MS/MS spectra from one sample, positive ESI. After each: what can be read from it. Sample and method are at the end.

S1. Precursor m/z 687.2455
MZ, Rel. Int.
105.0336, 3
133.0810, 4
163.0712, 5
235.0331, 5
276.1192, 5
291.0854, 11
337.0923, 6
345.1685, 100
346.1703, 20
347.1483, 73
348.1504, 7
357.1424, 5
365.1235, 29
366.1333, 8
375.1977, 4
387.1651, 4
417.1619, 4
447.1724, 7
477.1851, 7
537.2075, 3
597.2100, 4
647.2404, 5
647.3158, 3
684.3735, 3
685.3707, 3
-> Ranked ion formulas (unconfirmed): C26H43N2O19+ (score 0.17, explains 97%). Retention time: 392 s.

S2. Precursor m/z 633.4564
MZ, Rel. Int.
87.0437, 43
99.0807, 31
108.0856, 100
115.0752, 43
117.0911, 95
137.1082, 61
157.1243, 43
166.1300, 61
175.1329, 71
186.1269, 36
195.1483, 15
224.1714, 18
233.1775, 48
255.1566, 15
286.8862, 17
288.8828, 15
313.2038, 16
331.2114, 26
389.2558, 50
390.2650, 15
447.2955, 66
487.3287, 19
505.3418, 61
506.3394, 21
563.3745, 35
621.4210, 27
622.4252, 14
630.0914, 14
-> By mass alone: 157.1243 C9H17O2+, 137.1082 C8H13N2+, 87.0437 C4H7O2+. Retention time: 651 s.

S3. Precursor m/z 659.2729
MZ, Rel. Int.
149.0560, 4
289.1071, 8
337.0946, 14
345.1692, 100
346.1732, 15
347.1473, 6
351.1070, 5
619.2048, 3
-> Unknown. Retention time: 388 s.

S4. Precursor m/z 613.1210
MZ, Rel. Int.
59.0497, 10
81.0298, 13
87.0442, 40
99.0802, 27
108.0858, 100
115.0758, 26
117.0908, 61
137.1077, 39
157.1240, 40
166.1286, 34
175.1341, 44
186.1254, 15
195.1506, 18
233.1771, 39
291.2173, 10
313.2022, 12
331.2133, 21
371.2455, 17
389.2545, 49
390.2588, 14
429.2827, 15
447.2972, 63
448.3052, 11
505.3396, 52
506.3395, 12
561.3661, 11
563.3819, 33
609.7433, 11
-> By mass alone: 87.0442 C4H7O2+, 59.0497 C3H7O+. Retention time: 638 s.

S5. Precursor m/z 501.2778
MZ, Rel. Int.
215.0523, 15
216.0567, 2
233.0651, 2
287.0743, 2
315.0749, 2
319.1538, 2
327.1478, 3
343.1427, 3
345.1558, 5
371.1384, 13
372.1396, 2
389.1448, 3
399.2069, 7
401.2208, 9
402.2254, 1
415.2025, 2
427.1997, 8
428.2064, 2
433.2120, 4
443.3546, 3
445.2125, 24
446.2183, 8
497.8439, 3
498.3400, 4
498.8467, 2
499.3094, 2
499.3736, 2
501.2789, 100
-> Neutral losses: C4H8 to 445.2125, C5H8 to 433.2120. Retention time: 443 s.

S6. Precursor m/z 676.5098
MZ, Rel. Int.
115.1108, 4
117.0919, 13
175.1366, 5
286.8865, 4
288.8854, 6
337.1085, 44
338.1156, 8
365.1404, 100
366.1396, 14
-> Ranked ion formulas (unconfirmed): C47H66NO2+ (score 0.14, explains 88%). Retention time: 618 s.

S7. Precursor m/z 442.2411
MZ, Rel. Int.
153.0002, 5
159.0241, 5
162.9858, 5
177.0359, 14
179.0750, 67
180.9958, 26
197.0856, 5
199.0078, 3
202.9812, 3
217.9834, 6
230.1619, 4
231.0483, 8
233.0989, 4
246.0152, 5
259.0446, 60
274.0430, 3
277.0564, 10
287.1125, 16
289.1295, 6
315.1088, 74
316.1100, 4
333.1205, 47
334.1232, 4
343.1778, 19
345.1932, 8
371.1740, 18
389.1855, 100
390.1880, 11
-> Ranked ion formulas (unconfirmed): C22H36NO8+ (score 0.12, explains 78%). Retention time: 448 s.

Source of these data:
Source: Homo sapiens
Mass spectrometer: maXis
Preparation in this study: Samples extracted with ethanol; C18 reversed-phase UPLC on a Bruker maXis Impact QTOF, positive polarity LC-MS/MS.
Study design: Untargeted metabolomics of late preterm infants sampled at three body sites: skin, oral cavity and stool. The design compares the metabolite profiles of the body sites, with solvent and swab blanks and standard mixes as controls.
Method: C18 RP-UPLC maXis Impact positive mode
Clinical group: healthy late preterm infant
Material: skin swab
